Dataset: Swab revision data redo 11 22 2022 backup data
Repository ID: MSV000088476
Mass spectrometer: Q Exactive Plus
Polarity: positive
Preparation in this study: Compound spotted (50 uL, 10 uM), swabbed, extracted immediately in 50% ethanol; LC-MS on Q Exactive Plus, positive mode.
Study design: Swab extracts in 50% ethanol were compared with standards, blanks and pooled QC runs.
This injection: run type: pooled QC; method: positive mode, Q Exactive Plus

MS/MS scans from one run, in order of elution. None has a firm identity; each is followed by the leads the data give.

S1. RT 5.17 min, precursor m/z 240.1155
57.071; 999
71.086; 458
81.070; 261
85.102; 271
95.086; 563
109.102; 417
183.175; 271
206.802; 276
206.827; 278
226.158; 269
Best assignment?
Tentative composition C13H19ClNO+.
Peak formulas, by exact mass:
109.102 = C8H13+
95.086 = C7H11+
85.102 = C6H13+
81.070 = C6H9+
71.086 = C5H11+
57.071 = C4H9+

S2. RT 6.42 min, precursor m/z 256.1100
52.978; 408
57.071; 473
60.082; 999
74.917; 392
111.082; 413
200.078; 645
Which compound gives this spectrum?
Tentative composition C13H19ClNO2+. This scan alone may not settle the call.
Peak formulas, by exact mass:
111.082 = C7H11O+
60.082 = C3H10N+
57.071 = C4H9+
52.978 = H2ClO+

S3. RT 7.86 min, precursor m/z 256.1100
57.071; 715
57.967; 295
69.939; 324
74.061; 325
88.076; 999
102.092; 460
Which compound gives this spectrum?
Ion C13H19ClNO2+, likely [M+H]+ of C13H18ClNO2; structure open. This scan alone may not settle the call.
Peak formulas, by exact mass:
102.092 = C5H12NO+
88.076 = C4H10NO+
74.061 = C3H8NO+
57.071 = C4H9+

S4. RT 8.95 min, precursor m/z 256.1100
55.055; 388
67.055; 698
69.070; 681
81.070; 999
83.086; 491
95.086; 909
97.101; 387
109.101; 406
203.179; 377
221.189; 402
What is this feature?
Tentative composition C13H19ClNO2+. The call may need more than this one scan.
Peak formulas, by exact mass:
109.101 = C8H13+
97.101 = C7H13+
95.086 = C7H11+
83.086 = C6H11+
81.070 = C6H9+
69.070 = C5H9+
67.055 = C5H7+
55.055 = C4H7+

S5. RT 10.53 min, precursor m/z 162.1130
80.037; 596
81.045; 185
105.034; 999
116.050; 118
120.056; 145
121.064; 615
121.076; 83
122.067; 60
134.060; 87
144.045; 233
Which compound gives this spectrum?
Tentative composition C7H16NO3+. This scan alone may not settle the call.

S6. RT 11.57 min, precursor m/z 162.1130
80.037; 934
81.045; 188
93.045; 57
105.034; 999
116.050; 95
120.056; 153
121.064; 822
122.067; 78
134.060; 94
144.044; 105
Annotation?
Tentative composition C7H16NO3+. This scan alone may not settle the call. Some main peaks are unassigned, so the spectrum may be mixed.

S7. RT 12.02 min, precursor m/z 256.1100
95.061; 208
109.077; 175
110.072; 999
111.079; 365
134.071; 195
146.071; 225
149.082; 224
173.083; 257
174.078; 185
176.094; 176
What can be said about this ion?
Tentative composition C13H19ClNO2+. This scan alone may not settle the call.

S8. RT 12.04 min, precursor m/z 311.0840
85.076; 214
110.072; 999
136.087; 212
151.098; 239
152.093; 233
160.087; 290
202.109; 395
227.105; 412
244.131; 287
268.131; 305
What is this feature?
Fragments with one fitting formula: 85.076 C4H9N2+.

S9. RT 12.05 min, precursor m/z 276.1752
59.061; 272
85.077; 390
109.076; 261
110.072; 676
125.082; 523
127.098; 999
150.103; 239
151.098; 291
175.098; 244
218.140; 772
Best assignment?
Likely inorganic or metal-containing ion. This scan alone may not settle the call.

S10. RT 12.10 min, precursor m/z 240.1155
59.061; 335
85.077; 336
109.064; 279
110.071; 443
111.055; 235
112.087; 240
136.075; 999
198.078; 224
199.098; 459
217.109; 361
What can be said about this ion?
Fragments with one fitting formula: 85.077 C4H9N2+, 59.061 C2H7N2+.

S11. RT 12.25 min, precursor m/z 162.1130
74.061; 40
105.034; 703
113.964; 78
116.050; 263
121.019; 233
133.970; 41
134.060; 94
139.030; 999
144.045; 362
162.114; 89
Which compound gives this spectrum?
Composition C7H16NO3+; not identified further. This scan alone may not settle the call.
